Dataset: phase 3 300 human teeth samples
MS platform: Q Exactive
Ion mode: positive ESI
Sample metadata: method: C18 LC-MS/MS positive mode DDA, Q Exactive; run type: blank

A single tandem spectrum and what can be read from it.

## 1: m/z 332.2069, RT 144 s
+ (≤ 15 %) | 95.049 [C6H7O+] / 109.065 [C7H9O+] / 123.081 / 195.102 / 235.133 [C14H19O3+ (C2H11NO3 lost)]
++ (15–50 %) | 97.065 [C6H9O+] / 101.060 [C5H9O2+] / 111.080 [C7H11O+] / 115.076 [C6H11O2+] / 149.059 [C9H9O2+ (C7H21NO4 lost)] / 150.063 / 153.091 [C9H13O2+ (C7H17NO4 lost)] / 169.086 [C9H13O3+ (C7H17NO3 lost)]
+++ (> 50 %) | 74.097
ID: Ion formula probably C16H30NO6+.
